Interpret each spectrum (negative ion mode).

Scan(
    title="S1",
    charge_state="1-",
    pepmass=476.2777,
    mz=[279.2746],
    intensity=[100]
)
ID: Best ion formula, uncertain: C23H43NO7P-. This scan alone may not settle the call. Elutes at 4738 s. Energy setting: 35.

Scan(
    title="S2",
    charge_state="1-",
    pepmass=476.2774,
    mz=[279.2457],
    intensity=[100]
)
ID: Tentatively the lipid LPE 18:2 (C23H44NO7P, [M-H]-). This scan alone may not settle the call. Estimated probability 0.69. Elutes at 4719 s. Energy setting: 35.

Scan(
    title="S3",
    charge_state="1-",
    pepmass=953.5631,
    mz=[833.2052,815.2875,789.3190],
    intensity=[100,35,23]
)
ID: Best ion formula, uncertain: C46H87N2O14P2-. Another ion of the same compound would help confirm this. Much of the strong signal is not assigned to this ion. Elutes at 4795 s. Energy setting: 35.

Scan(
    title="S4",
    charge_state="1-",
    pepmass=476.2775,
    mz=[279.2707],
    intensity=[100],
    assignment=["C19H35O-"]
)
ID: Tentatively the lipid LPE 18:2 (C23H44NO7P, [M-H]-). This scan alone may not settle the call. Estimated probability 0.67. Elutes at 4727 s. Energy setting: 35.

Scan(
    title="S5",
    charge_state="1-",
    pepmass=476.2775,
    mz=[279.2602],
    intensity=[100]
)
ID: Best ion formula, uncertain: C23H43NO7P-. This scan alone may not settle the call. Elutes at 4729 s. Energy setting: 35.

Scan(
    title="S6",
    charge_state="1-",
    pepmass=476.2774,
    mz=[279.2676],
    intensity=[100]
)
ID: Best ion formula, uncertain: C23H43NO7P-. This scan alone may not settle the call. Elutes at 4806 s. Energy setting: 35.

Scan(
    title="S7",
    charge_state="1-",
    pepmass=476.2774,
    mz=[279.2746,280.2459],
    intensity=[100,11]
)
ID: Best ion formula, uncertain: C23H43NO7P-. This scan alone may not settle the call. Elutes at 4725 s. Energy setting: 35.

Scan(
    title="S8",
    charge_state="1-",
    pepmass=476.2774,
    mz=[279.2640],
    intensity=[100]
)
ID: The ion is C23H43NO7P-. This scan alone may not settle the call. Elutes at 4793 s. Energy setting: 35.

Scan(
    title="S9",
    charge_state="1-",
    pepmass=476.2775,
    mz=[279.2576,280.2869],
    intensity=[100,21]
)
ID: Tentatively the lipid LPE 18:2 (C23H44NO7P, [M-H]-). This scan alone may not settle the call. Estimated probability 0.67. Elutes at 4717 s. Energy setting: 35.

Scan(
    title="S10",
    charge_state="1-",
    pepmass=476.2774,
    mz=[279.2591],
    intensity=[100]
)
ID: Best ion formula, uncertain: C23H43NO7P-. This scan alone may not settle the call. Elutes at 4797 s. Energy setting: 35.

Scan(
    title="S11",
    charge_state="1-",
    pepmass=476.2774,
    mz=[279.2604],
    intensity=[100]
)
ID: The ion is C23H43NO7P-. This scan alone may not settle the call. Elutes at 4788 s. Energy setting: 35.

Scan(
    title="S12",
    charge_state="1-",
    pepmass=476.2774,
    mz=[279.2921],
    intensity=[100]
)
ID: Tentatively the lipid LPE 18:2 (C23H44NO7P, [M-H]-). This scan alone may not settle the call. Estimated probability 0.67. Elutes at 4725 s. Energy setting: 35.

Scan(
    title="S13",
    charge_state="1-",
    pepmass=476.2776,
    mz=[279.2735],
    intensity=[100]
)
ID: Best ion formula, uncertain: C23H43NO7P-. This scan alone may not settle the call. Elutes at 4735 s. Energy setting: 35.

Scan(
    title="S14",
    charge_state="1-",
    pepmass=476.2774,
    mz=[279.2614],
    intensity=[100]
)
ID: Best ion formula, uncertain: C23H43NO7P-. This scan alone may not settle the call. Elutes at 4799 s. Energy setting: 35.

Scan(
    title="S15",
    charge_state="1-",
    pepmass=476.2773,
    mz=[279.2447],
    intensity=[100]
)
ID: Tentatively the lipid LPE 18:2 (C23H44NO7P, [M-H]-). This scan alone may not settle the call. Estimated probability 0.69. Elutes at 4721 s. Energy setting: 35.

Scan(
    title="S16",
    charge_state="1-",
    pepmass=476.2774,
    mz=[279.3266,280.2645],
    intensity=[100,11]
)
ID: Best ion formula, uncertain: C23H43NO7P-. This scan alone may not settle the call. Elutes at 4723 s. Energy setting: 35.

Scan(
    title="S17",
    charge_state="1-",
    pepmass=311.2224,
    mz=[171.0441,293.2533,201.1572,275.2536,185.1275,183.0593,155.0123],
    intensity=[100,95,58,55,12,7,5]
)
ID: Best ion formula, uncertain: C18H31O4-. Much of the strong signal is not assigned to this ion. Elutes at 4729 s. Energy setting: 35.

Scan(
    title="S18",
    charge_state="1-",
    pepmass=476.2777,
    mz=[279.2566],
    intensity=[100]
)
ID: Ion C23H43NO7P-, likely [M-H]- of C23H44NO7P; structure open. This scan alone may not settle the call. Estimated probability 0.92. Elutes at 4779 s. Energy setting: 35.

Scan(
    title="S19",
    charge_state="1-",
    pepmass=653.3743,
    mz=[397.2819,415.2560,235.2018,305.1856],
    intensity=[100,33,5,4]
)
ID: Candidate ion formulas, none certain: C25H58N4O13P- 0.38. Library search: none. Elutes at 4742 s. Energy setting: 35.

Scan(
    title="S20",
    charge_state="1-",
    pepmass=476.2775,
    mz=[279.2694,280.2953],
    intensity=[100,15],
    assignment=["C19H35O-",""]
)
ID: Tentatively the lipid LPE 18:2 (C23H44NO7P, [M-H]-). This scan alone may not settle the call. Estimated probability 0.67. Elutes at 4728 s. Energy setting: 35.

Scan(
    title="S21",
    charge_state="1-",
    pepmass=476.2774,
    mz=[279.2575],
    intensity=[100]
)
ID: Tentatively the lipid LPE 18:2 (C23H44NO7P, [M-H]-). This scan alone may not settle the call. Estimated probability 0.67. Elutes at 4795 s. Energy setting: 35.

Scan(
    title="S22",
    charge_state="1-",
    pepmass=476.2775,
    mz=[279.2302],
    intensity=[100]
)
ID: The ion is C23H43NO7P-. This scan alone may not settle the call. Elutes at 4781 s. Energy setting: 35.

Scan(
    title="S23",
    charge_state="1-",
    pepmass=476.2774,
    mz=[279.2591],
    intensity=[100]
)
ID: Best ion formula, uncertain: C23H43NO7P-. This scan alone may not settle the call. Elutes at 4808 s. Energy setting: 35.

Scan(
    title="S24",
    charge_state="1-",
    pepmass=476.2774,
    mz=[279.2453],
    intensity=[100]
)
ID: Tentatively the lipid LPE 18:2 (C23H44NO7P, [M-H]-). This scan alone may not settle the call. Estimated probability 0.67. Elutes at 4804 s. Energy setting: 35.

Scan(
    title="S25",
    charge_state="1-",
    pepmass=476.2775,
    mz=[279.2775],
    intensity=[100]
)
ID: The ion is C23H43NO7P-. This scan alone may not settle the call. Elutes at 4717 s. Energy setting: 35.

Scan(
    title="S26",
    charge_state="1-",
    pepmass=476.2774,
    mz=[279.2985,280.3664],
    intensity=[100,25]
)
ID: Best ion formula, uncertain: C23H43NO7P-. This scan alone may not settle the call. Elutes at 4795 s. Energy setting: 35.

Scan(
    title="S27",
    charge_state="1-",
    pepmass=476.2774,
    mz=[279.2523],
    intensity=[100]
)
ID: Best ion formula, uncertain: C23H43NO7P-. This scan alone may not settle the call. Elutes at 4723 s. Energy setting: 35.

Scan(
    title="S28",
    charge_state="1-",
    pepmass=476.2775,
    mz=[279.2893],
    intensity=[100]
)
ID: Best ion formula, uncertain: C23H43NO7P-. This scan alone may not settle the call. Elutes at 4733 s. Energy setting: 35.

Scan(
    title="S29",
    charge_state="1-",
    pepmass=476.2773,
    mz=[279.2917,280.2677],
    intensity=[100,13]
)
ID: Best ion formula, uncertain: C23H43NO7P-. This scan alone may not settle the call. Elutes at 4721 s. Energy setting: 35.

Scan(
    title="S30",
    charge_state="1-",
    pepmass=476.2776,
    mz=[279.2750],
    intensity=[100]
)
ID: Best ion formula, uncertain: C23H43NO7P-. This scan alone may not settle the call. Elutes at 4731 s. Energy setting: 35.

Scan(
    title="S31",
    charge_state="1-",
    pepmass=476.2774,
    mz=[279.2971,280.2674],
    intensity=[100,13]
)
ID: Best ion formula, uncertain: C23H43NO7P-. This scan alone may not settle the call. Elutes at 4719 s. Energy setting: 35.

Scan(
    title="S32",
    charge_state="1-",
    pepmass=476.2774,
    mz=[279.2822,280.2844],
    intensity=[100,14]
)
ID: Best ion formula, uncertain: C23H43NO7P-. This scan alone may not settle the call. Elutes at 4797 s. Energy setting: 35.

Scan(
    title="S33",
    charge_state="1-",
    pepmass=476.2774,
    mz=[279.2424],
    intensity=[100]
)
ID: The ion is C23H43NO7P-. This scan alone may not settle the call. Elutes at 4790 s. Energy setting: 35.

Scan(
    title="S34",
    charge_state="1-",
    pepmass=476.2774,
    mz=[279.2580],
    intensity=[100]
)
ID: Ion C23H43NO7P-, likely [M-H]- of C23H44NO7P; structure open. This scan alone may not settle the call. Estimated probability 0.92. Elutes at 4786 s. Energy setting: 35.

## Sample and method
Listed for the study as a whole: Petroselinum crispum, blank sample
Acquired on: LTQ-FT (Thermo Fisher Scientific)
This injection: treatment: cultivation shelf grown; cultivar: Paramount; organism: Petroselinum crispum
Project: LC-MS analysis of parsley
Accession: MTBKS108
